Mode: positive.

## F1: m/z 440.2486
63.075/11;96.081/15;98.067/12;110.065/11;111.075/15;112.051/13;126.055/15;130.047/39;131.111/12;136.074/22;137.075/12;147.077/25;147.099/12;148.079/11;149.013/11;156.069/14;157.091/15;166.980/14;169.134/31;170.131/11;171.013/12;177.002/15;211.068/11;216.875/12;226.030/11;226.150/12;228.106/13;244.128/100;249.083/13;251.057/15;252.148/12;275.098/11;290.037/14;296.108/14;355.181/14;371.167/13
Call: Small ions: 169.134 C9H17N2O+, 96.081 C6H10N+. No formula scored well. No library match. RT 100 s.

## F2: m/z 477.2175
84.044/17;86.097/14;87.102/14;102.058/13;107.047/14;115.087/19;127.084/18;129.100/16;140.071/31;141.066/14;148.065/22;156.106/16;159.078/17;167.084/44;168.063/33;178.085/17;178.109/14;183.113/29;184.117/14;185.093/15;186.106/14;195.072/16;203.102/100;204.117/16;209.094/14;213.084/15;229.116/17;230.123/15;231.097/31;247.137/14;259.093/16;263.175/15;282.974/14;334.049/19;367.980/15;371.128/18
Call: Small ions: 115.087 C5H11N2O+, 86.097 C5H12N+. No formula scored well. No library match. RT 131 s.

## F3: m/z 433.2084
84.990/9;91.049/10 <C2H7N2O2+>;102.056/15 <C4H8NO2+>;103.052/9;108.007/9;115.004/8;118.064/10 <C8H8N+>;130.046/9;131.068/9;132.082/11;142.986/9;144.079/13 <C10H10N+>;146.060/35 <C9H8NO+>;147.062/11;149.008/9;153.063/9;159.095/12;169.102/8;181.141/9;186.103/8 <C11H12N3+>;188.070/100 <C11H10NO2+>;189.074/23;190.073/8;198.966/12;200.042/8;205.097/26 <C11H13N2O2+>;219.132/11 <C9H19N2O4+>;221.087/8 <C6H13N4O5+>;222.064/9 <C13H8N3O+>;223.132/10 <C13H19O3+>;241.082/8 <C10H13N2O5+ (C11H16N2O lost)>;266.037/9;308.157/9;316.140/10;330.064/8;399.306/9
Call: Ion C21H29N4O6+, likely [M+H]+ of C21H28N4O6; structure open. A better scan would help confirm this. Confidence 0.79. RT 137 s.
Structure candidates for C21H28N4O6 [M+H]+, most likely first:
- CC(C)C(NC(=O)C(N)CCC(=O)NC(Cc1c[nH]c2ccccc12)C(=O)O)C(=O)O (in silico): 0.04
- CC(C)C(NC(=O)C(N)CCC(=O)O)C(=O)NC(Cc1c[nH]c2ccccc12)C(=O)O: 0.04
- CC(C)(C)OC(=O)NC(CCC(=O)NC(Cc1c[nH]c2ccccc12)C(=O)O)C(N)=O: 0.03
- something else: 0.89

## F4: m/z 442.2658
83.059/13 <C4H7N2+>;86.096/16 <C5H12N+>;110.071/14 <C5H8N3+>;112.060/16;112.089/13;112.114/15;118.065/14 <C8H8N+>;121.064/13 <C8H9O+>;136.097/13 <C5H14NO3+>;143.085/26 <C11H11+>;155.082/13 <C7H11N2O2+>;156.074/13;161.080/13 <C7H13O4+>;174.082/14;185.164/28 <C10H21N2O+>;197.190/16 <C13H25O+>;202.117/16 <C8H16N3O3+>;207.030/16;210.090/15 <C14H12NO+>;211.150/15;213.088/45 <C9H13N2O4+>;217.090/18;218.045/15;221.096/16 <C16H13O+>;222.123/14 <C11H16N3O2+>;225.093/13;227.109/15;230.114/100 <C9H16N3O4+>;244.164/15 <C11H22N3O3+ (C9H14N2O3 lost)>;280.189/14 <C16H26NO3+ (C4H10N4O3 lost)>;281.976/14;296.136/13;308.087/13;309.037/14;330.187/13;331.159/17 <C13H23N4O6+ (C7H13N lost)>
Call: Tentative composition C20H36N5O6+. The call may need more than this one scan. Confidence 0.68. RT 151 s.

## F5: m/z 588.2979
129.066/11 <C5H9N2O2+>;141.105/11;146.031/11;152.055/22;158.057/11;167.118/10 <C9H15N2O+>;172.099/10;175.105/10;187.107/83 <C8H15N2O3+>;188.075/11;191.118/11 <C11H15N2O+>;194.943/13;198.085/14;202.084/72 <C8H8N7+>;203.081/12 <C11H11N2O2+>;227.067/11;242.081/10 <C14H12NO3+>;257.119/22;259.106/14 <C14H15N2O3+>;268.093/32;269.158/15;275.136/22;283.132/10;285.119/100;286.121/10;286.174/12 <C13H24N3O4+>;303.128/97;304.138/21;318.122/11;330.171/13;356.191/18;357.179/13 <C15H25N4O6+>;357.207/12;374.212/12;384.189/62;402.192/25
Call: Ion C24H42N7O10+, likely [M+H]+ of C24H41N7O10; structure open. Class: Carboxylic acids and derivatives. Confidence 0.90. RT 153 s.

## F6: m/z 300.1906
80.050/14 <C5H6N+>;84.081/11 <C5H10N+>;101.108/11 <C5H13N2+ (C9H13NO4 lost)>;102.054/15 <C4H8NO2+ (C10H18N2O2 lost)>;109.075/14 <C6H9N2+ (C8H17NO4 lost)>;110.072/29 <C5H8N3+ (C9H18O4 lost)>;111.075/14;114.008/14;119.036/14;119.056/16;126.987/16;128.103/13;129.104/40;130.999/12;136.061/100 <C4H10NO4+ (C10H16N2 lost)>;150.090/15 <C9H12NO+ (C5H14N2O3 lost)>;151.085/12 <C8H11N2O+ (C6H15NO3 lost)>;156.101/13 <C8H14NO2+ (C6H12N2O2 lost)>;166.907/12;183.108/15;184.021/13;187.108/24 <C8H15N2O3+ (C6H11NO lost)>;189.114/14;190.062/13;197.097/14;210.182/13;217.130/13;220.110/13;227.026/12;229.152/11 <C11H21N2O3+ (C3H5NO lost)>;230.071/14;231.055/13;246.276/15;252.995/12;288.134/12;292.174/11
Call: Tentative composition C14H26N3O4+. The call may need more than this one scan. Confidence 0.62. RT 155 s.

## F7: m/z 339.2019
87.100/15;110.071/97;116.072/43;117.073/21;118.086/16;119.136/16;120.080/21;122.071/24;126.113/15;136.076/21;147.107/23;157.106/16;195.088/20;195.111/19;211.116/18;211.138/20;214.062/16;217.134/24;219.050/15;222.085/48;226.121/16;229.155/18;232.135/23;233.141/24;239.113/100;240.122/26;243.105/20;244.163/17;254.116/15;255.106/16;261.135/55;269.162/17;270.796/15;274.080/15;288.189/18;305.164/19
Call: Small ions: 136.076 C8H10NO+, 120.080 C8H10N+, 118.086 C5H12NO2+. Often a marker: 136.076 (tyrosine immonium), 120.080 (phenylalanine immonium); isomers are possible. Formula candidates: C16H27N4O4+ 0.15. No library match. RT 218 s.

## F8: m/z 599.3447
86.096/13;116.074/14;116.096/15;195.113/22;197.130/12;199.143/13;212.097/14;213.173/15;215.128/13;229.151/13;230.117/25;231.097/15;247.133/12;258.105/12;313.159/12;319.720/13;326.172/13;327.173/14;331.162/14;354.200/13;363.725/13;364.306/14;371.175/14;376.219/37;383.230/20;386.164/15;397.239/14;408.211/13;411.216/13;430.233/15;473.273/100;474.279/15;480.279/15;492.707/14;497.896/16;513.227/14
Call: Small ions: 86.096 C5H12N+. No formula scored well. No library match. RT 274 s.

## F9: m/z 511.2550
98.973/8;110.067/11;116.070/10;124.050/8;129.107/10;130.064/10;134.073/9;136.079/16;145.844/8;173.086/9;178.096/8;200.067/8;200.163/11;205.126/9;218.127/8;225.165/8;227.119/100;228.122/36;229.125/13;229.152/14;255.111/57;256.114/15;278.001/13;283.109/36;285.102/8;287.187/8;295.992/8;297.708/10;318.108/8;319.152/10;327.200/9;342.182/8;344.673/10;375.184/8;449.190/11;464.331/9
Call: The ion is C27H35N4O6+. A better scan would help confirm this. RT 281 s.

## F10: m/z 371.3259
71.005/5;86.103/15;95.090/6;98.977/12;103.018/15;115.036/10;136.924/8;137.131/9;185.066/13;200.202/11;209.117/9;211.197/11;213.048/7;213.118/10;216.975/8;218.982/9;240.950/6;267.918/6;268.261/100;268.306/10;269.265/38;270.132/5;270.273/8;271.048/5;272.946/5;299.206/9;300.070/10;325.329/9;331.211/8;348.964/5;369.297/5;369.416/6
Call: Tentative composition C21H43N2O3+. RT 366 s.

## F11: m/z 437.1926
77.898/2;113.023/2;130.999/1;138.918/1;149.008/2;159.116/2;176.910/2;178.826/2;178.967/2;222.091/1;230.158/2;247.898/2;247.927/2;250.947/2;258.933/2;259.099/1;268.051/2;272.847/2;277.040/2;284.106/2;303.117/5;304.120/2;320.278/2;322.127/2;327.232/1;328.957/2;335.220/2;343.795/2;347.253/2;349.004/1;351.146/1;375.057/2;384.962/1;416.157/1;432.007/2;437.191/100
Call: Tentative composition C24H30NaO6+. Another ion of the same compound would help confirm this. RT 368 s.

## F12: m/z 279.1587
84.078/7;91.053/17 <C7H7+ (C9H16O4 lost)>;96.895/6;103.052/5;110.067/9;111.044/6 <C6H7O2+ (C10H16O2 lost)>;112.897/8;117.070/16 <C9H9+ (C7H14O4 lost)>;121.028/37 <C7H5O2+ (C9H18O2 lost)>;122.032/8;132.101/7;148.977/5;149.023/100 <C8H5O3+ (C8H18O lost)>;150.032/11;151.073/6;166.012/11;167.038/6;168.026/8;176.067/7;191.088/6;203.085/6;205.107/9;206.947/6;218.105/10
Call: Ion C16H23O4+, likely [M+H]+ of C16H22O4; structure open. Class: Benzene and substituted derivatives. Confidence 0.84. RT 441 s.
Structure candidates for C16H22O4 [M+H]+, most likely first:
- Octyl hydrogen phthalate, CCCCCCCCOC(=O)c1ccccc1C(=O)O: 0.11
- Diisobutyl phthalate, CC(C)COC(=O)c1ccccc1C(=O)OCC(C)C: 0.06
- Butyl isobutyl phthalate, CCCCOC(=O)c1ccccc1C(=O)OCC(C)C: 0.03
- something else: 0.80

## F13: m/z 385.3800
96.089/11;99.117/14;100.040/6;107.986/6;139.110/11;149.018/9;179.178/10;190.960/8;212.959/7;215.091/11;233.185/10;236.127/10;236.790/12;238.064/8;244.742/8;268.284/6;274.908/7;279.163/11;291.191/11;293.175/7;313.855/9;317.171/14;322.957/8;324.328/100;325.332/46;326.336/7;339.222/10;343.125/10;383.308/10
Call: Tentative composition C23H49N2O2+. A better scan would help confirm this. RT 460 s.

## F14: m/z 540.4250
76.874/7;102.091/28 <C5H12NO+>;123.117/24 <C9H15+>;171.117/7 <C13H15+>;184.121/8;191.107/10 <C12H15O2+>;227.009/9;249.005/7;255.223/10;283.260/31 <C18H35O2+>;284.187/8 <C15H26NO4+>;284.267/15;284.307/21;300.292/10;303.076/9;308.244/9 <C15H34NO5+>;321.244/7 <C20H33O3+>;326.258/8;329.188/8;340.321/100 <C21H42NO2+>;340.822/7;341.323/44;341.370/8;343.077/7;348.177/7;354.923/7;357.189/9;366.297/7 <C22H40NO3+ (C9H18O3 lost)>;366.335/8 <C23H44NO2+ (C8H14O4 lost)>;367.336/13;371.156/8;373.035/8;432.962/7;453.350/8;538.340/10;540.424/26 <C31H58NO6+ precursor>
Call: Tentative composition C31H58NO6+. Confidence 0.80. RT 468 s.

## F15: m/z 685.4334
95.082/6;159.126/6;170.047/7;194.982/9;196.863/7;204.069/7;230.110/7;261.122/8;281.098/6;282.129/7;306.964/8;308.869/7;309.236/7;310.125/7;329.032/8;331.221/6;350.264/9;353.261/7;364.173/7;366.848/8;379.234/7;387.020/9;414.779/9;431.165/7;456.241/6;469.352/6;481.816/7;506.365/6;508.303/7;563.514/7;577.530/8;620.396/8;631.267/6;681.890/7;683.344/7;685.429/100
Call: The ion is C42H63NaO4P+. Another ion of the same compound would help confirm this. RT 493 s.

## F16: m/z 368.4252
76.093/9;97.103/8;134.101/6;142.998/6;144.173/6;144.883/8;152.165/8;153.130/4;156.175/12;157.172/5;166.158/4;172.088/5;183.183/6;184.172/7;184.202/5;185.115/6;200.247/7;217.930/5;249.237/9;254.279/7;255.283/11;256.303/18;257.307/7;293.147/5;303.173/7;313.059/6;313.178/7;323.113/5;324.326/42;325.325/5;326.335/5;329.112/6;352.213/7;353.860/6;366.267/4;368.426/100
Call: Tentative composition C25H54N+. RT 496 s.

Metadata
Source: Pseudomonas aeruginosa
MS platform: maXis
Preparation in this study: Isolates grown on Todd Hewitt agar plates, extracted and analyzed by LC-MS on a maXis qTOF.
Medium: Todd Hewitt agar
Material: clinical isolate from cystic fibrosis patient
Title: CF Strains Todd Hewitt Agar
MassIVE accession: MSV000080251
